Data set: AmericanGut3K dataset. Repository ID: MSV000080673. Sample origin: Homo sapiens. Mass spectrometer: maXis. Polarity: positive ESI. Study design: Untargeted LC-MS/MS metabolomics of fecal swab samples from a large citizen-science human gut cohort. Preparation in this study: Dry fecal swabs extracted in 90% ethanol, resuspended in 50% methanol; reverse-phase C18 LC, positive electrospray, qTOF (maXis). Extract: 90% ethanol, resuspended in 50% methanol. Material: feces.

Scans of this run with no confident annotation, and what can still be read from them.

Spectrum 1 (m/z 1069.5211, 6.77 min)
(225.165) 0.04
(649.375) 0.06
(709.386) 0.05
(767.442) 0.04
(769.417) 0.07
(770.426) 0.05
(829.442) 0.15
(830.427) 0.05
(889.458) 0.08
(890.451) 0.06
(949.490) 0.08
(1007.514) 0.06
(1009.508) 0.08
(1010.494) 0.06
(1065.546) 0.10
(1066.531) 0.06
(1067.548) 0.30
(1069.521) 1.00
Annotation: Best ion formula, uncertain: C51H82NaO22+. A better scan would help confirm this.

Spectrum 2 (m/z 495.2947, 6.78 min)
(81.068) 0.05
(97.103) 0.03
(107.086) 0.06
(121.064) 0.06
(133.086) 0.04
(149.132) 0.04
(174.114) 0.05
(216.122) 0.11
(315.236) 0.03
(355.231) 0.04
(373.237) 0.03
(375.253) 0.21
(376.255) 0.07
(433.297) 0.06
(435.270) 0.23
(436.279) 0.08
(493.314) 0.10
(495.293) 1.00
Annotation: Best ion formula, uncertain: C27H43O8+.

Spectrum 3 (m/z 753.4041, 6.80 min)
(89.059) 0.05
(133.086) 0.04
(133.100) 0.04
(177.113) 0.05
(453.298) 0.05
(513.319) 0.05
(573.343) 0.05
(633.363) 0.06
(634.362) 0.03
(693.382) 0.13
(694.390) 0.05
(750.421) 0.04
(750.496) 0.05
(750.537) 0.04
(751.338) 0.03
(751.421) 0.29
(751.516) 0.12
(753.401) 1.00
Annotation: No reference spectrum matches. Formula: undetermined. Precursor loses C2H4O2 to 693.382.

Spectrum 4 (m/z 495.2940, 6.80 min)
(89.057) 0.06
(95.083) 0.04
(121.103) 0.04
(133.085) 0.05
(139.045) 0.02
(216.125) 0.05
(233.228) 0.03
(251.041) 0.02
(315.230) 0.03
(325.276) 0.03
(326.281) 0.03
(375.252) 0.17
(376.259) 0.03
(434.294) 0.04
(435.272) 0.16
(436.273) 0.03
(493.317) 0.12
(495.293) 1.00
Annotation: Best ion formula, uncertain: C25H44NaO8+. A better scan would help confirm this.

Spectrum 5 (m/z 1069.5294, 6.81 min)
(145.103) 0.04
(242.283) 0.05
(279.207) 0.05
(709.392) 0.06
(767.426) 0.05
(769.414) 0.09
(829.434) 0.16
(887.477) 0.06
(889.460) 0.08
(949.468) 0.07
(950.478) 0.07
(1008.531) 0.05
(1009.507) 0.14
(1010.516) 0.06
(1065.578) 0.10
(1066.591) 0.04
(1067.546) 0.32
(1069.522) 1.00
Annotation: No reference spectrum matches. Formula: undetermined. Precursor loses C2H4O2 to 1009.507.

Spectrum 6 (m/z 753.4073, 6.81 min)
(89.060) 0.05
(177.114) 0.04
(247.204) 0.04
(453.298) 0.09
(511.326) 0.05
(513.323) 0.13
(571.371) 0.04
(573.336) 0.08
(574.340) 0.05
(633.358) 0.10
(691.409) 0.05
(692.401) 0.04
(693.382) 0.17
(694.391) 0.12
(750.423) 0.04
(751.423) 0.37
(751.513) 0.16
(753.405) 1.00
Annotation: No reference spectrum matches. Formula: undetermined. Low-mass fragments fit 89.060 C4H9O2+.

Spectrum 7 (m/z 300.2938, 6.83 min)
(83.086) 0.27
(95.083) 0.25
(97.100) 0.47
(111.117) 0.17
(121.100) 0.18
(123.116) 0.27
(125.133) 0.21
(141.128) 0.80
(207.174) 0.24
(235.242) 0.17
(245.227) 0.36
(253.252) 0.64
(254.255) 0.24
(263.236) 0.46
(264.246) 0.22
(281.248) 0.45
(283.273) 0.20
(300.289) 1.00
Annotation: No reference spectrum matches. Formula: undetermined. Low-mass fragments fit 83.086 C6H11+.

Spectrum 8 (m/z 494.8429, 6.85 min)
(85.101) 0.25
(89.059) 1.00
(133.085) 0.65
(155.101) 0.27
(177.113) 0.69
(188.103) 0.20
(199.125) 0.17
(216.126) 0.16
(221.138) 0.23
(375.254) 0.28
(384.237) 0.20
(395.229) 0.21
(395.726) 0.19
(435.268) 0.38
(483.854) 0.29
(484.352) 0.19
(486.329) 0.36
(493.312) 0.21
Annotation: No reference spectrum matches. Formula: undetermined. Low-mass fragments fit 89.059 C4H9O2+, 85.101 C6H13+. Possible markers: 89.059 (polyethylene glycol unit).

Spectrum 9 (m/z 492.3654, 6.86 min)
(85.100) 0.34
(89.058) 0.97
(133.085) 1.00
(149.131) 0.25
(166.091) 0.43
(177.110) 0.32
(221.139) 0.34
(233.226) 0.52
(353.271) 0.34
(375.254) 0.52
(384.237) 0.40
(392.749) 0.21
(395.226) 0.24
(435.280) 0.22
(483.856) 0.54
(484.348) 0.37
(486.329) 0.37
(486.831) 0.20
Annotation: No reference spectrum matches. Formula: undetermined.

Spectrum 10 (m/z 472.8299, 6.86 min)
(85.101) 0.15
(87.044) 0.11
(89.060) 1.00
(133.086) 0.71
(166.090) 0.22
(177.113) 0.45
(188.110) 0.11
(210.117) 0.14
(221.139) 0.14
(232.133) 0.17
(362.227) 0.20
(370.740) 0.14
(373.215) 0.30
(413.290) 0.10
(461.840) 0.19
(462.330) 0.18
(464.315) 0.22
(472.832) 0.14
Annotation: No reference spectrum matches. Formula: undetermined. Low-mass fragments fit 89.060 C4H9O2+, 87.044 C4H7O2+, 85.101 C6H13+. Possible markers: 89.060 (polyethylene glycol unit).

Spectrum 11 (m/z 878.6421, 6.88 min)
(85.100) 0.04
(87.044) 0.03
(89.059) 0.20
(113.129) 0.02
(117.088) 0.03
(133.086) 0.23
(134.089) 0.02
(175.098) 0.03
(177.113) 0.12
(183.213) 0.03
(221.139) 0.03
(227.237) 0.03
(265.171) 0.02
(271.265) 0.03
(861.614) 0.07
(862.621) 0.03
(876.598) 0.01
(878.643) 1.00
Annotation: Best ion formula, uncertain: C43H92NO16+.
Peaks:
- 878.643 = precursor
- 861.614 = C43H89O16+ (loss of NH3)
- 227.237 = C15H31O+
- 221.139 = C10H21O5+
- 89.059 = C4H9O2+
- 87.044 = C4H7O2+
- 85.100 = C6H13+
Possible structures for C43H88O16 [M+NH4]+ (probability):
- CCCCCCCCCCCCCOCCOCCOCCOCCOCCOCCOCCOCCOCCOCCOCCOCCOCCOCCOCCO 0.36
- CC(C)CCCCCCCCCCOCCOCCOCCOCCOCCOCCOCCOCCOCCOCCOCCOCCOCCOCCOCCO 0.07
- not listed 0.57

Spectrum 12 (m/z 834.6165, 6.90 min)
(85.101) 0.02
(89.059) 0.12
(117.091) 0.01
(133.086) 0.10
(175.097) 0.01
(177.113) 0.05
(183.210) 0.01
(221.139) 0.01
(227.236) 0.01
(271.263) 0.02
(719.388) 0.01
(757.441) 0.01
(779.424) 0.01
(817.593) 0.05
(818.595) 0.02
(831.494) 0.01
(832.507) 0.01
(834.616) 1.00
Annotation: [M+NH4]+ of C41H84O15; a weak lead is CCCCCCCCCCCCCOCCOCCOCCOCCOCCOCCOCCOCCOCCOCCOCCOCCOCCOCCO or something close to it. Likely class: Organooxygen compounds.
Peaks:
- 834.616 = precursor
- 271.263 = C17H35O2+
- 227.236 = C15H31O+
- 221.139 = C10H21O5+
- 183.210 = C13H27+
- 175.097 = C8H15O4+
- 117.091 = C6H13O2+
- 89.059 = C4H9O2+
- 85.101 = C6H13+
Possible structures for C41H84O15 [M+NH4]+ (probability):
- CCCCCCCCCCCCCOCCOCCOCCOCCOCCOCCOCCOCCOCCOCCOCCOCCOCCOCCO 0.37
- CC(C)CCCCCCCCCCOCCOCCOCCOCCOCCOCCOCCOCCOCCOCCOCCOCCOCCOCCO 0.05
- not listed 0.58

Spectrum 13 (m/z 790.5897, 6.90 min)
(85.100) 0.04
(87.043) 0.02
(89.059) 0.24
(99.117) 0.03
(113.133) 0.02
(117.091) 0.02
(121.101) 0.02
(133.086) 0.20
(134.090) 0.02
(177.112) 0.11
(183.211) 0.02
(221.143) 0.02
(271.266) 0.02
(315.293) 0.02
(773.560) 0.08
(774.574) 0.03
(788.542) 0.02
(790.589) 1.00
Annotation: Likely formula C39H80O14 ([M+NH4]+, ion C39H84NO14+). Likely class: Organooxygen compounds.
Peaks:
- 790.589 = precursor
- 773.560 = C39H81O14+ (loss of NH3)
- 183.211 = C13H27+
- 121.101 = C9H13+
- 117.091 = C6H13O2+
- 113.133 = C8H17+
- 99.117 = C7H15+
- 89.059 = C4H9O2+
- 85.100 = C6H13+
Possible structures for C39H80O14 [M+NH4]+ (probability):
- CCCCCCCCCCCCCOCCOCCOCCOCCOCCOCCOCCOCCOCCOCCOCCOCCOCCO 0.37
- CC(C)CCCCCCCCCCOCCOCCOCCOCCOCCOCCOCCOCCOCCOCCOCCOCCOCCO 0.06
- not listed 0.57

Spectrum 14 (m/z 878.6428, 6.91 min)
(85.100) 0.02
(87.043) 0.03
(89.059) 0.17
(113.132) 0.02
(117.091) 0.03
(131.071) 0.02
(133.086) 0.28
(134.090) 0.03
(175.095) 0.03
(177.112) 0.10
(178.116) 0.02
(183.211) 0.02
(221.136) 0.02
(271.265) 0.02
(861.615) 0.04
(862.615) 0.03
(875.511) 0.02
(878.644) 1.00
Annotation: Best ion formula, uncertain: C43H92NO16+.
Peaks:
- 878.644 = precursor
- 861.615 = C43H89O16+ (loss of NH3)
- 183.211 = C13H27+
- 117.091 = C6H13O2+
- 113.132 = C8H17+
- 89.059 = C4H9O2+
Possible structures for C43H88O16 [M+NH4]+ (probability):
- CCCCCCCCCCCCCOCCOCCOCCOCCOCCOCCOCCOCCOCCOCCOCCOCCOCCOCCOCCO 0.36
- CC(C)CCCCCCCCCCOCCOCCOCCOCCOCCOCCOCCOCCOCCOCCOCCOCCOCCOCCOCCO 0.07
- not listed 0.57

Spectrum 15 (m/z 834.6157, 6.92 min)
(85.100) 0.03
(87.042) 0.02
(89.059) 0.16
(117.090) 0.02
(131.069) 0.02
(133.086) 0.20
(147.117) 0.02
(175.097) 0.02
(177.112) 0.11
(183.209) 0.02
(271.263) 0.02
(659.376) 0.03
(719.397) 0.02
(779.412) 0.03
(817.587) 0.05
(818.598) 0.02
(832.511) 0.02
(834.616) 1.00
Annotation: [M+NH4]+ of C41H84O15; a weak lead is CCCCCCCCCCCCCOCCOCCOCCOCCOCCOCCOCCOCCOCCOCCOCCOCCOCCOCCO or something close to it. Likely class: Organooxygen compounds.
Peaks:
- 834.616 = precursor
- 817.587 = C41H85O15+ (loss of NH3)
- 271.263 = C17H35O2+
- 175.097 = C8H15O4+
- 147.117 = C11H15+
- 117.090 = C6H13O2+
- 89.059 = C4H9O2+
Possible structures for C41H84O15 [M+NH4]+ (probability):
- CCCCCCCCCCCCCOCCOCCOCCOCCOCCOCCOCCOCCOCCOCCOCCOCCOCCOCCO 0.37
- CC(C)CCCCCCCCCCOCCOCCOCCOCCOCCOCCOCCOCCOCCOCCOCCOCCOCCOCCO 0.05
- not listed 0.58

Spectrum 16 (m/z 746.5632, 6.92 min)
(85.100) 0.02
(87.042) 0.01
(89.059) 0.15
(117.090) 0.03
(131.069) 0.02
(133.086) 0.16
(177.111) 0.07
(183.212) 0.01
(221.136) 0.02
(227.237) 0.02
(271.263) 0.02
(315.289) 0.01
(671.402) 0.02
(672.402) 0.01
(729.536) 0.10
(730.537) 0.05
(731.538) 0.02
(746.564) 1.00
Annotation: Likely formula C37H76O13 ([M+NH4]+, ion C37H80NO13+). A better scan would help confirm this.
Peaks:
- 746.564 = precursor
- 729.536 = C37H77O13+ (loss of NH3)
- 315.289 = C19H39O3+
- 271.263 = C17H35O2+
- 227.237 = C15H31O+
- 117.090 = C6H13O2+
- 89.059 = C4H9O2+
Possible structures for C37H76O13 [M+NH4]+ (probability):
- CCCCCCCCCCCCCOCCOCCOCCOCCOCCOCCOCCOCCOCCOCCOCCOCCO 0.14
- not listed 0.86

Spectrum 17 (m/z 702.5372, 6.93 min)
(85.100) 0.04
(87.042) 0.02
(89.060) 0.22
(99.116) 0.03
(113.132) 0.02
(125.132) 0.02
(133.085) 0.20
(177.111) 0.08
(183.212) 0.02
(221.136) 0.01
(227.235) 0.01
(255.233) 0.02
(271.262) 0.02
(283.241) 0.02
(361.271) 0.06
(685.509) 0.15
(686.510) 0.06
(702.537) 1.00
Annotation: [M+NH4]+ of C35H72O12; a weak lead is CCCCCCCCCCCCCOCCOCCOCCOCCOCCOCCOCCOCCOCCOCCOCCO or something close to it. Likely class: Organooxygen compounds.
Peaks:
- 702.537 = precursor
- 685.509 = C35H73O12+ (loss of NH3)
- 283.241 = C21H31+
- 271.262 = C17H35O2+
- 255.233 = C16H31O2+
- 125.132 = C9H17+
- 113.132 = C8H17+
- 99.116 = C7H15+
- 89.060 = C4H9O2+
Possible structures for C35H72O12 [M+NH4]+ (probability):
- CCCCCCCCCCCCCOCCOCCOCCOCCOCCOCCOCCOCCOCCOCCOCCO 0.41
- CC(C)CCCCCCCCCCOCCOCCOCCOCCOCCOCCOCCOCCOCCOCCOCCO 0.07
- not listed 0.52

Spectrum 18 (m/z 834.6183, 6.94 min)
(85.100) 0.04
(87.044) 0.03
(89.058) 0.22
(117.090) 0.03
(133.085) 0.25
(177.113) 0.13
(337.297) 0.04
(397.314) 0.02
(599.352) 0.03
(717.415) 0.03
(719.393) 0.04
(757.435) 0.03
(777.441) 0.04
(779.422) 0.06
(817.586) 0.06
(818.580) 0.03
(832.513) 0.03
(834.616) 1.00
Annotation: Best ion formula, uncertain: C41H88NO15+. A better scan would help confirm this.

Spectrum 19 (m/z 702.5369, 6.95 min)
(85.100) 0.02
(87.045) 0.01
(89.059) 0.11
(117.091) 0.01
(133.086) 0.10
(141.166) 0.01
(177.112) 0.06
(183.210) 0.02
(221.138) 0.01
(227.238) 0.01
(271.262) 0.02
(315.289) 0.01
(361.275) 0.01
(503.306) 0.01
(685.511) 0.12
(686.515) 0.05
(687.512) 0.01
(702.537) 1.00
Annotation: [M+NH4]+ of C35H72O12; a weak lead is CCCCCCCCCCCCCOCCOCCOCCOCCOCCOCCOCCOCCOCCOCCOCCO or something close to it. Likely class: Organooxygen compounds.
Peaks:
- 702.537 = precursor
- 685.511 = C35H73O12+ (loss of NH3)
- 503.306 = C22H47O12+
- 361.275 = C26H35N+•
- 315.289 = C19H39O3+
- 221.138 = C10H21O5+
- 183.210 = C13H27+
- 117.091 = C6H13O2+
- 89.059 = C4H9O2+
- 85.100 = C6H13+
Possible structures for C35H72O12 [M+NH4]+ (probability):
- CCCCCCCCCCCCCOCCOCCOCCOCCOCCOCCOCCOCCOCCOCCOCCO 0.41
- CC(C)CCCCCCCCCCOCCOCCOCCOCCOCCOCCOCCOCCOCCOCCOCCO 0.07
- not listed 0.52

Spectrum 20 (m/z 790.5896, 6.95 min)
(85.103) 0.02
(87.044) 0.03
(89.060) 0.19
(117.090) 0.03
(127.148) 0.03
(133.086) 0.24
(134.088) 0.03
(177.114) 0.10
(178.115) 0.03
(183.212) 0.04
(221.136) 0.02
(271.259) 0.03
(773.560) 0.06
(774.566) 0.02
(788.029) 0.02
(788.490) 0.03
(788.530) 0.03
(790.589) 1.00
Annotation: Best ion formula, uncertain: C39H84NO14+. A better scan would help confirm this.
Peaks:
- 790.589 = precursor
- 773.560 = C39H81O14+ (loss of NH3)
- 127.148 = C9H19+
- 117.090 = C6H13O2+
- 89.060 = C4H9O2+
- 87.044 = C4H7O2+

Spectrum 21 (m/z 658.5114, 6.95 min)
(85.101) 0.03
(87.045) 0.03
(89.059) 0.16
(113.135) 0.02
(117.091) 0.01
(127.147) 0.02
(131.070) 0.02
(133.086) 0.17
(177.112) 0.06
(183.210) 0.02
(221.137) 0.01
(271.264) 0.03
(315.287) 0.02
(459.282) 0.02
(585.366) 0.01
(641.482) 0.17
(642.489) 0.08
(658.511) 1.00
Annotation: [M+NH4]+ of C33H68O11; a weak lead is C13-Alcohol-10-ethoxylate, CCCCCCCCCCCCCOCCOCCOCCOCCOCCOCCOCCOCCOCCOCCO or something close to it. Likely class: Organooxygen compounds.
Peaks:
- 658.511 = precursor
- 641.482 = C33H69O11+ (loss of NH3)
- 183.210 = C13H27+
- 131.070 = C6H11O3+
- 127.147 = C9H19+
- 117.091 = C6H13O2+
- 89.059 = C4H9O2+
- 87.045 = C4H7O2+
- 85.101 = C6H13+
Possible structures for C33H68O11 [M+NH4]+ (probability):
- C13-Alcohol-10-ethoxylate, CCCCCCCCCCCCCOCCOCCOCCOCCOCCOCCOCCOCCOCCOCCO 0.40
- CC(C)CCCCCCCCCCOCCOCCOCCOCCOCCOCCOCCOCCOCCOCCO 0.07
- not listed 0.53

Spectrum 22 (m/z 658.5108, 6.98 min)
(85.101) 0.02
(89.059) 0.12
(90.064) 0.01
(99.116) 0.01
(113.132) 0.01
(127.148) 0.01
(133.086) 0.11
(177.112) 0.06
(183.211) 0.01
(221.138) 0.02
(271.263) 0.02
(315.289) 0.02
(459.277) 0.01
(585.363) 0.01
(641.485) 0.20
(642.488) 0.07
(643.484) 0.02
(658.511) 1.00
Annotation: [M+NH4]+ of C33H68O11; a weak lead is C13-Alcohol-10-ethoxylate, CCCCCCCCCCCCCOCCOCCOCCOCCOCCOCCOCCOCCOCCOCCO or something close to it. Likely class: Organooxygen compounds.
Peaks:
- 658.511 = precursor
- 641.485 = C33H69O11+ (loss of NH3)
- 315.289 = C19H39O3+
- 271.263 = C17H35O2+
- 221.138 = C10H21O5+
- 183.211 = C13H27+
- 127.148 = C9H19+
- 113.132 = C8H17+
- 99.116 = C7H15+
- 89.059 = C4H9O2+
- 85.101 = C6H13+
Possible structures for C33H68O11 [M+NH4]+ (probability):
- C13-Alcohol-10-ethoxylate, CCCCCCCCCCCCCOCCOCCOCCOCCOCCOCCOCCOCCOCCOCCO 0.40
- CC(C)CCCCCCCCCCOCCOCCOCCOCCOCCOCCOCCOCCOCCOCCO 0.07
- not listed 0.53

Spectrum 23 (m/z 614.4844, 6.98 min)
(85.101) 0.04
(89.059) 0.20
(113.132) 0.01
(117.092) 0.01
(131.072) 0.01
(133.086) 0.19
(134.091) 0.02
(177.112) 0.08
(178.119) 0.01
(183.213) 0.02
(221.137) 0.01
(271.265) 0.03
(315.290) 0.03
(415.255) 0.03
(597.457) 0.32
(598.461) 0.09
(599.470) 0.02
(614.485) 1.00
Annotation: [M+NH4]+ of C31H64O10; a weak lead is CCCCCCCCCCCCCOCCOCCOCCOCCOCCOCCOCCOCCOCCO or something close to it. Likely class: Organooxygen compounds.
Peaks:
- 614.485 = precursor
- 597.457 = C31H65O10+ (loss of NH3)
- 113.132 = C8H17+
- 89.059 = C4H9O2+
- 85.101 = C6H13+
Possible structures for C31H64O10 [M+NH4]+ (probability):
- CCCCCCCCCCCCCOCCOCCOCCOCCOCCOCCOCCOCCOCCO 0.37
- CC(C)CCCCCCCCCCOCCOCCOCCOCCOCCOCCOCCOCCOCCO 0.06
- CCCCCCCCCCC(C)COCCOCCOCCOCCOCCOCCOCCOCCOCCO 0.04
- not listed 0.53

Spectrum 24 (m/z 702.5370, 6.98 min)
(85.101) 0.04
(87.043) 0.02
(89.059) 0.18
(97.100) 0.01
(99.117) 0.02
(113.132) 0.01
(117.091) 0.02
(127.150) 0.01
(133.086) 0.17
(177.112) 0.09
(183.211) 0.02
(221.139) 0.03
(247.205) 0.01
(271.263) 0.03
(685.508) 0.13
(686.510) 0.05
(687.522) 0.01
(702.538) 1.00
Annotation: [M+NH4]+ of C35H72O12; a weak lead is CCCCCCCCCCCCCOCCOCCOCCOCCOCCOCCOCCOCCOCCOCCOCCO or something close to it. Likely class: Organooxygen compounds.
Peaks:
- 702.538 = precursor
- 685.508 = C35H73O12+ (loss of NH3)
- 271.263 = C17H35O2+
- 247.205 = C17H27O+
- 221.139 = C10H21O5+
- 183.211 = C13H27+
- 117.091 = C6H13O2+
- 113.132 = C8H17+
- 99.117 = C7H15+
- 89.059 = C4H9O2+
- 85.101 = C6H13+
Possible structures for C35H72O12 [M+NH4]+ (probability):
- CCCCCCCCCCCCCOCCOCCOCCOCCOCCOCCOCCOCCOCCOCCOCCO 0.41
- CC(C)CCCCCCCCCCOCCOCCOCCOCCOCCOCCOCCOCCOCCOCCOCCO 0.07
- not listed 0.52

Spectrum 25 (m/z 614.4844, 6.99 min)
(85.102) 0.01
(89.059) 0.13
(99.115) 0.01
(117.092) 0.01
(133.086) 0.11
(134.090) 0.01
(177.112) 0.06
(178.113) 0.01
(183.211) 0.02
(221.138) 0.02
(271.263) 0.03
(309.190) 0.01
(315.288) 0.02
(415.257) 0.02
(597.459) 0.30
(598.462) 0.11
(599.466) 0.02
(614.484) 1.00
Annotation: [M+NH4]+ of C31H64O10; a weak lead is CCCCCCCCCCCCCOCCOCCOCCOCCOCCOCCOCCOCCOCCO or something close to it. Likely class: Organooxygen compounds.
Peaks:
- 614.484 = precursor
- 597.459 = C31H65O10+ (loss of NH3)
- 271.263 = C17H35O2+
- 221.138 = C10H21O5+
- 183.211 = C13H27+
- 89.059 = C4H9O2+
- 85.102 = C6H13+
Possible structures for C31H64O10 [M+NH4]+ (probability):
- CCCCCCCCCCCCCOCCOCCOCCOCCOCCOCCOCCOCCOCCO 0.37
- CC(C)CCCCCCCCCCOCCOCCOCCOCCOCCOCCOCCOCCOCCO 0.06
- CCCCCCCCCCC(C)COCCOCCOCCOCCOCCOCCOCCOCCOCCO 0.04
- not listed 0.53
